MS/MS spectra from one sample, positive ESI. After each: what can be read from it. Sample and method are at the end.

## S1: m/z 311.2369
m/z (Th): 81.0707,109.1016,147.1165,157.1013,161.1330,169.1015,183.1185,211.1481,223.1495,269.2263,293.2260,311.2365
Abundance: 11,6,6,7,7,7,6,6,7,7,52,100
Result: Neutral losses: H2O to 293.2260, C2H2O to 269.2263. Fragments: 269.2263 C20H29+, 169.1015 C13H13+, 157.1013 C12H13+, 81.0707 C6H9+. Ion formula C22H31O+; adduct and structure open. Class: Steroids and steroid derivatives. Estimated probability 0.99. Observed at 497 s.
Possible structures (probability): 0.24 CC12CCC(O)CC1CCC1C2CCC23C(=O)C=CCC2CCC13 as [M+H-H2O]+; 0.11 CC12CCC(O)CC1CCC1C2CCC23CC=CC(=O)C2CCC13 as [M+H-H2O]+; 0.06 CC12CCC(O)CC1CCC1C2CCC23C=CC(=O)CC2CCC13 as [M+H-H2O]+; 0.04 CC(=O)C1(O)C(C)CC2C3CC=C4CC(O)CCC4(C)C3CCC21C as [M+H-2H2O]+; 0.04 CC12CCC(O)CC1CCC1C2CCC23CC(=O)C=CC2CCC13 as [M+H-H2O]+; 0.51 other

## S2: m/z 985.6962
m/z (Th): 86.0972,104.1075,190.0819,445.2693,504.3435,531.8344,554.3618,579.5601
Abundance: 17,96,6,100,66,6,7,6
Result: Peaks explained: 504.3435 C24H52NNaO6P+, 104.1075 C5H14NO+, 86.0972 C5H12N+. Best ion formula, uncertain: C48H104N2NaO12P2+. Estimated probability 0.84. Observed at 359 s.

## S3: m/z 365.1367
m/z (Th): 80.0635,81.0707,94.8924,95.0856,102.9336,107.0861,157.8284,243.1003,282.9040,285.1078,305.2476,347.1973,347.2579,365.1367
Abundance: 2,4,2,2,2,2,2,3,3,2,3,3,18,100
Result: Ion formula C20H22NaO5+; adduct and structure open. Another ion of the same compound would help confirm this. Observed at 391 s.

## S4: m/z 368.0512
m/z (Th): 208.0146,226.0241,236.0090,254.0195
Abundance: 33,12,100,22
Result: Neutral losses: C5H8O4 to 236.0090. Tentative formulas, best first: C10H20KNO9P+ (83% of fragment height). If right, neutral C10H20NO9P, [M+K]+. Observed at 54 s.

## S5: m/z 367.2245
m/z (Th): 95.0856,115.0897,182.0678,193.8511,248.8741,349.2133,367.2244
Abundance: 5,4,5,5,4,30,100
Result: Best ion formula, uncertain: C22H32NaO3+. Observed at 383 s.

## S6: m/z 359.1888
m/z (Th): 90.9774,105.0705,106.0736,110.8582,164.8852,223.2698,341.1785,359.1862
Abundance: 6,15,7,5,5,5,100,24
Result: Neutral losses: H2O to 341.1785. Tentative formulas, best first: C21H28ClN2O+ (54% of fragment height); C19H24FN4O2+ (64% of fragment height); C20H28N2O2P+ (64% of fragment height). If right, neutral C21H27ClN2O, [M+H]+. Observed at 387 s.

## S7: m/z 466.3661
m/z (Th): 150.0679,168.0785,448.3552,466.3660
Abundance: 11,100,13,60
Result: Main product ions: 448.3552 C24H51NO4P+, 168.0785 C5H15NO3P+. Best ion formula, uncertain: C24H53NO5P+. Estimated probability 0.73. Observed at 355 s.

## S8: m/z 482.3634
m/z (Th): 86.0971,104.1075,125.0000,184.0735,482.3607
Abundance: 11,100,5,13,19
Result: Likely the lipid LPC O-16:0 (C24H52NO6P, [M+H]+). Estimated probability 0.84. Observed at 367 s.

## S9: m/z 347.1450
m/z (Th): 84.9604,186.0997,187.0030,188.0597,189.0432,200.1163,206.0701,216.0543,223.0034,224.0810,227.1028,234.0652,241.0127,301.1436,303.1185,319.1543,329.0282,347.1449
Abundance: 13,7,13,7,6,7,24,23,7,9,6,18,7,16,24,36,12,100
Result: Likely calcium adduct ion: CaC8H27N4O8+. Estimated probability 0.51. Observed at 48 s.

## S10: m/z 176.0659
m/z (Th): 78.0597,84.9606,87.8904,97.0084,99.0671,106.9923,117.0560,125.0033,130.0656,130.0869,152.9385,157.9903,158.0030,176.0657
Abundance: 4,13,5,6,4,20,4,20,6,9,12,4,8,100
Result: Unknown. Observed at 50 s.

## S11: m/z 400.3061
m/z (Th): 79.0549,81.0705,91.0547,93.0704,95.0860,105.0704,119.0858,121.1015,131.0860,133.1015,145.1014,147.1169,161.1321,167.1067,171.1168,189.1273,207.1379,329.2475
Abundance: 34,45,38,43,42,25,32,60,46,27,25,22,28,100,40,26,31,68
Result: Assigned ions: 329.2475 C22H33O2+, 167.1067 C10H15O2+. A weak lead: FA 22:3;O3, C22H38O5, [M+NH4]+. Estimated probability 0.51. Observed at 298 s.

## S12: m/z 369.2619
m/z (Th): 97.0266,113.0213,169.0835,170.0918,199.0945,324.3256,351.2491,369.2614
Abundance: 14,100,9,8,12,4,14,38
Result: Tentative formulas, best first: C19H38NaO5+ (80% of fragment height). Observed at 363 s.

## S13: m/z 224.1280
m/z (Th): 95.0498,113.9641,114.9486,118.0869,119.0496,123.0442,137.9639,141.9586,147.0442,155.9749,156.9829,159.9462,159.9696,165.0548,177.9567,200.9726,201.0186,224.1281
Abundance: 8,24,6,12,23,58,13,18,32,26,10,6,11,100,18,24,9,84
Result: Neutral losses: C3H9N to 165.0548. Fragment formulas: 165.0548 C9H9O3+, 147.0442 C9H7O2+, 123.0442 C7H7O2+, 119.0496 C8H7O+, 118.0869 C5H12NO2+, 95.0498 C6H7O+. Best ion formula, uncertain: C12H18NO3+. Estimated probability 0.87. Observed at 55 s.

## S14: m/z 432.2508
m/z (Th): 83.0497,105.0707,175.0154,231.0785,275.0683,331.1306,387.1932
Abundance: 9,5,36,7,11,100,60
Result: Neutral losses: C2H7N to 387.1932. Tentative formulas, best first: C21H39NO6P+ (86% of fragment height). Observed at 312 s.

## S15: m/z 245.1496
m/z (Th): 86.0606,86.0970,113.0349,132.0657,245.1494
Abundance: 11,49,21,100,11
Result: Main product ions: 132.0657 C5H10NO3+, 113.0349 C4H5N2O2+, 86.0970 C5H12N+, 86.0606 C4H8NO+. [M+H]+ of C11H20N2O4; a weak lead is CC(C)CC(N)C(=O)N1CC(O)CC1C(=O)O or something close to it. Estimated probability 0.70. Observed at 51 s.
Possible structures for C11H20N2O4 [M+H]+ (probability): 0.70 CC(C)CC(N)C(=O)N1CC(O)CC1C(=O)O; 0.13 isoleucyl-hydroxyproline, CCC(C)C(N)C(=O)N1CC(O)CC1C(=O)O; 0.17 other

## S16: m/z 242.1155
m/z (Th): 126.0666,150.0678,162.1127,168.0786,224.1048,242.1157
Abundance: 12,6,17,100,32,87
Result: Neutral losses: H2O to 224.1048. Tentative formulas, best first: C8H21NO5P+ (77% of fragment height); C10H21KNO3+ (77% of fragment height); C13H17NNaO2+ (65% of fragment height). If right, neutral C8H20NO5P, [M+H]+. Observed at 38 s.

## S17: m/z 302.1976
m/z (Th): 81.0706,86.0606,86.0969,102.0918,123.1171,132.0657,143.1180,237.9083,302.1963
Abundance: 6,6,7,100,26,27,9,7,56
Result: [M+H]+ of C15H27NO5; best candidate, uncertain: CC1(C)CC(OC(=O)CCC(=O)O)CC(C)(C)N1CCO. A better scan would help confirm this. Estimated probability 0.50. Observed at 74 s.
Possible structures for C15H27NO5 [M+H]+ (probability): 0.50 CC1(C)CC(OC(=O)CCC(=O)O)CC(C)(C)N1CCO; 0.04 CC1(C)CC(O)CC(C)(C)N1CCOC(=O)CCC(=O)O; 0.03 CCON1C(C)(C)CC(OC(=O)CCC(=O)O)CC1(C)C; 0.03 CC(O)N1C(C)(C)CC(OC(=O)CCC(=O)O)CC1(C)C; 0.40 other

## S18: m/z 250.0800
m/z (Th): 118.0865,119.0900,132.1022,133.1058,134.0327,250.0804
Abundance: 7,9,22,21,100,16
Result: Assigned ions: 134.0327 C4H5N3NaO+, 118.0865 C5H12NO2+. Likely formula C9H13N3O4 ([M+Na]+, ion C9H13N3NaO4+). Estimated probability 0.71. Observed at 38 s.
Possible structures for C9H13N3O4 [M+Na]+ (probability): 0.14 Deoxycytidine, N=c1ccn(C2CC(O)C(CO)O2)c(O)n1; 0.86 other

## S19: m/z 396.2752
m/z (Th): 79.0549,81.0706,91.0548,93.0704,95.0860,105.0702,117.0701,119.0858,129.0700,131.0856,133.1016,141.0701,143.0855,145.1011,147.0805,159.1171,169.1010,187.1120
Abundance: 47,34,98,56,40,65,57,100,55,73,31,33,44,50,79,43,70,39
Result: Likely formula C22H34O5 ([M+NH4]+, ion C22H38NO5+). Estimated probability 0.88. Observed at 283 s.

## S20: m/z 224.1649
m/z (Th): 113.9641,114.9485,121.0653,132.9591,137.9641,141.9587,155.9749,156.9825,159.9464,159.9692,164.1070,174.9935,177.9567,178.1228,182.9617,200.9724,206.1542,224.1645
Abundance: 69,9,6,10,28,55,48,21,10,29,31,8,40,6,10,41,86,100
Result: Neutral losses: H2O to 206.1542. Likely formula C13H21NO2 ([M+H]+, ion C13H22NO2+). Much of the strong signal is not assigned to this ion. Observed at 249 s.

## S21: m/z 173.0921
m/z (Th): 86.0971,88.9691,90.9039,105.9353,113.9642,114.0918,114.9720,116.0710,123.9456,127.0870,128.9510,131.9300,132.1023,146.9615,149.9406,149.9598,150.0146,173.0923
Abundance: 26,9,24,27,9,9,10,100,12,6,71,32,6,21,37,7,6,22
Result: [M+H]+ of C7H12N2O3; probably Glycyl-L-proline, NCC(=O)N1CCCC1C(=O)O or a near isomer. Much of the strong signal is not assigned to this ion. Observed at 39 s.

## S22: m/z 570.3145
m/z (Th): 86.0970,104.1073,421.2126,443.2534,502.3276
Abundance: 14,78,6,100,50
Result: Unknown. Observed at 333 s.

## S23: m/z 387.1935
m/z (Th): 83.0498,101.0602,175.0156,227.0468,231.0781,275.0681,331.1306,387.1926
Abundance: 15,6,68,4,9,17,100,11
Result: Neutral losses: C4H8 to 331.1306. Fragment formulas: 331.1306 C17H19N2O5+, 275.0681 C13H11N2O5+, 231.0781 C12H11N2O3+, 227.0468 C12H7N2O3+, 101.0602 C5H9O2+, 83.0498 C5H7O+. Best ion formula, uncertain: C21H27N2O5+. Estimated probability 0.75. Observed at 311 s.

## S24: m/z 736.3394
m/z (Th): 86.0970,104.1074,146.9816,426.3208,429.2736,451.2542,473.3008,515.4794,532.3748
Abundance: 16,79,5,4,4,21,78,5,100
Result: No confident match or formula. Observed at 415 s.

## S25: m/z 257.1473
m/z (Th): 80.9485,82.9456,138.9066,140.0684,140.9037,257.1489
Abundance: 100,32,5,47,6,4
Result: Best ion formula, uncertain: C10H22N2NaO4+. Much of the strong signal is not assigned to this ion. Observed at 37 s.

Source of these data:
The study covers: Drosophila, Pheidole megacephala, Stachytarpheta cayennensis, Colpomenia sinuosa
Mass spectrometer: Q Exactive
Method: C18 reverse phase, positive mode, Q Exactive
Extract: methanol-water (4:1)
Latitude and longitude as deposited: 21.64 N, 158.07 W
Material: insect
Title: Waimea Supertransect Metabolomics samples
